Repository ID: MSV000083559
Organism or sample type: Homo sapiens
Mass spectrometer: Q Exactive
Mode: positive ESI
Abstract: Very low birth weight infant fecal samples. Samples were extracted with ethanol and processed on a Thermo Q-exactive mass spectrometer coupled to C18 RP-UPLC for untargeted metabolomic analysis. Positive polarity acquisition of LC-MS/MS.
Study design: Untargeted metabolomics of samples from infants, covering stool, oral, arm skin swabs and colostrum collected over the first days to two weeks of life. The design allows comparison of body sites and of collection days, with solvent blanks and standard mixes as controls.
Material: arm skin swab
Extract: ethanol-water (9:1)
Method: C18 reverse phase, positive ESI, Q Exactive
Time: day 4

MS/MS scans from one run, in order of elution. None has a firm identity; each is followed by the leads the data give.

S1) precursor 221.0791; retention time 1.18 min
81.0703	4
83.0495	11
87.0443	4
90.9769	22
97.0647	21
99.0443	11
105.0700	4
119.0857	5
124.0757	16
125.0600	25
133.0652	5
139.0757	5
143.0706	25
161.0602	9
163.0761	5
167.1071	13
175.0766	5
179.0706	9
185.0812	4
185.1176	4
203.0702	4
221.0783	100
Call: Best ion formula, uncertain: C10H14NaO4+. This scan alone may not settle the call. Confidence 0.82.
Possible structures for C10H14O4 [M+Na]+ (probability): Guaifenesin, COc1ccccc1OCC(O)CO (0.13); something else (0.87)

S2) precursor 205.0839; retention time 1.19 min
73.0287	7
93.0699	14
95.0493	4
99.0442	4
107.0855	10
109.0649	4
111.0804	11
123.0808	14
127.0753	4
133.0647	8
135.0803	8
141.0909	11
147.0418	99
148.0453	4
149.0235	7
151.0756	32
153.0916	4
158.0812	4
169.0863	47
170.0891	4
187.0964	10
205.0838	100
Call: Best ion formula, uncertain: C10H14NaO3+. This scan alone may not settle the call. Confidence 0.85.

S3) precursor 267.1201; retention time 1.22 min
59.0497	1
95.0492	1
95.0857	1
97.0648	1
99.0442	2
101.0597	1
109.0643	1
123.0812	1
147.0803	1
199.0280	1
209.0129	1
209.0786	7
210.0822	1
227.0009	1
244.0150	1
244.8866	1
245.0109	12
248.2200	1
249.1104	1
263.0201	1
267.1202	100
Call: Peaks explained: 249.1104 C12H18NaO4+, 209.0786 C9H14NaO4+, 99.0442 C5H7O2+, 59.0497 C3H7O+. C12H20NaO5+; most likely C12H20O5 as [M+Na]+. No structure assigned.

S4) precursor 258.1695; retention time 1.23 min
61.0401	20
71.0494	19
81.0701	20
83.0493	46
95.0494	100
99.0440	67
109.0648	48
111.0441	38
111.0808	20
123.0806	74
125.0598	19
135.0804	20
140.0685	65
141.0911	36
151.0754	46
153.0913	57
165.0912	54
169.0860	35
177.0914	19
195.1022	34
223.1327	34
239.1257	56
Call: Neutral losses: H2O + NH3 to 223.1327. Composition C13H24NO4+; not identified further. This scan alone may not settle the call. Confidence 0.90.

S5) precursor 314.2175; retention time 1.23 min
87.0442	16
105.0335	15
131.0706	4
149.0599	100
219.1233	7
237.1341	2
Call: Best ion formula, uncertain: C13H32NO7+. This ion alone may not settle the call. Confidence 0.73.

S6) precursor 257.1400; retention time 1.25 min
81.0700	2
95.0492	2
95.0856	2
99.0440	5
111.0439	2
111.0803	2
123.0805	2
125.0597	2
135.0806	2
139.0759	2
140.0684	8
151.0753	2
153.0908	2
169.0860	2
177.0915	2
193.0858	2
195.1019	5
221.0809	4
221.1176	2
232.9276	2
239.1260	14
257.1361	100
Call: Small ions: 95.0856 C7H11+, 81.0700 C6H9+. No confident formula. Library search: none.

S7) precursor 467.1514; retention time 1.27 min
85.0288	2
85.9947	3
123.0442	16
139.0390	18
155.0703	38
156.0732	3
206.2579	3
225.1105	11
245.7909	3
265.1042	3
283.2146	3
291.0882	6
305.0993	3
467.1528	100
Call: Best ion formula, uncertain: C20H28NaO11+. This scan alone may not settle the call. Confidence 0.68.
Possible structures for C20H28O11 [M+Na]+ (probability): C=CC1C(OC2OC(CO)C(O)C(O)C2O)OC=C(C(=O)OC)C1C=CCC(=O)OC (0.13); something else (0.87)

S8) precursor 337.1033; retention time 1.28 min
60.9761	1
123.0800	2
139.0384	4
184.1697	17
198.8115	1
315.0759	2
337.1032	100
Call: Best ion formula, uncertain: C18H18NaO5+. This scan alone may not settle the call.

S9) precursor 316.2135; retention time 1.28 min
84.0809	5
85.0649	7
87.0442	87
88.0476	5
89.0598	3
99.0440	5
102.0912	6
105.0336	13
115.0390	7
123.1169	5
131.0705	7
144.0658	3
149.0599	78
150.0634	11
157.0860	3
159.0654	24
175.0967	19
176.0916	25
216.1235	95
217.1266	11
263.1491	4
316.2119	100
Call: C16H30NO5+; most likely C16H29NO5 as [M+H]+. No structure assigned. This scan alone may not settle the call. Confidence 0.87.
Possible structures for C16H29NO5 [M+H]+ (probability): COC(=O)CCC(=O)OCCN1C(C)(C)CC(O)CC1(C)C (0.40); C=C(CC(=O)OC)OOCCN1C(C)(C)CC(O)CC1(C)C (0.05); COC(=O)CCC(=O)OCCN1C(C)(C)CCC(O)C1(C)C (0.03); something else (0.52)

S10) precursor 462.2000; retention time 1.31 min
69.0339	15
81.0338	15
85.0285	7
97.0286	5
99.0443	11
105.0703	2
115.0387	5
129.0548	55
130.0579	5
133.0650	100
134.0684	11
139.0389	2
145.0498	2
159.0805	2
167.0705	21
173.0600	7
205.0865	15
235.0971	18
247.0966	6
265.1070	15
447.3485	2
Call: C20H32NO11+; most likely C20H28O11 as [M+NH4]+. No structure assigned. Confidence 0.80.

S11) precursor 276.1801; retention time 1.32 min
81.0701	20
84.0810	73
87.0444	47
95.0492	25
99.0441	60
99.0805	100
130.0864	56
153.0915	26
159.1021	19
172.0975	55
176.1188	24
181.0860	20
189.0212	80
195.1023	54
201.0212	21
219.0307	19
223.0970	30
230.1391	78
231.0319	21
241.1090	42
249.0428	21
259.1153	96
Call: Neutral losses: C2H6O to 230.1391. Best ion formula, uncertain: C13H26NO5+. This ion alone may not settle the call. Confidence 0.76.

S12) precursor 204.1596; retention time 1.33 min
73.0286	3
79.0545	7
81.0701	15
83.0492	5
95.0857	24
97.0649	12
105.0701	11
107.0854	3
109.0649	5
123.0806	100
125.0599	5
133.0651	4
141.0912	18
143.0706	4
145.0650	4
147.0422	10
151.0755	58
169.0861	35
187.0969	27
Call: C10H22NO3+; most likely C10H18O3 as [M+NH4]+. No structure assigned. Confidence 0.78.

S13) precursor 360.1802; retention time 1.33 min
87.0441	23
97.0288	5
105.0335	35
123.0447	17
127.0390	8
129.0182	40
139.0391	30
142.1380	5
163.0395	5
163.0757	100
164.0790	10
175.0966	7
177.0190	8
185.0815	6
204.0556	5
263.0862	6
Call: C20H26NO5+; most likely C20H22O5 as [M+NH4]+. No structure assigned. Likely class: Benzene and substituted derivatives. Confidence 0.88.
Possible structures for C20H22O5 [M+NH4]+ (probability): Di(propylene glycol) dibenzoate, CC(COCC(C)OC(=O)c1ccccc1)OC(=O)c1ccccc1 (0.30); 2-(2-benzoyloxypropoxy)propyl benzoate, CC(COC(=O)c1ccccc1)OCC(C)OC(=O)c1ccccc1 (0.14); 3-(3-benzoyloxypropoxy)propyl benzoate, O=C(OCCCOCCCOC(=O)c1ccccc1)c1ccccc1 (0.08); 2-(1-benzoyloxypropan-2-yloxy)propyl benzoate, CC(COC(=O)c1ccccc1)OC(C)COC(=O)c1ccccc1 (0.07); something else (0.41)

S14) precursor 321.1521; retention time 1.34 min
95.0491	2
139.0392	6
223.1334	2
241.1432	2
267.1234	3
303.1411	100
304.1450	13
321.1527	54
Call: Neutral losses: H2O to 303.1411. Candidate ion formulas, none certain: C18H25O3S+, score 0.79. If right, neutral C18H24O3S, [M+H]+. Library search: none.

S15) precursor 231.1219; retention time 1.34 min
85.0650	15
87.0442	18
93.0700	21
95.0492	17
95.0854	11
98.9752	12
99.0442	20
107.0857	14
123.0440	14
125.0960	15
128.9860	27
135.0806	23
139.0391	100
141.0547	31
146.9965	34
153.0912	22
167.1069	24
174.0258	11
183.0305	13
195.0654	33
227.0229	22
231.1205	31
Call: Neutral losses: CH2O2 + H2O to 167.1069, C6H10O4 to 85.0650. Best ion formula, uncertain: C11H19O5+. This scan alone may not settle the call. Confidence 0.69.
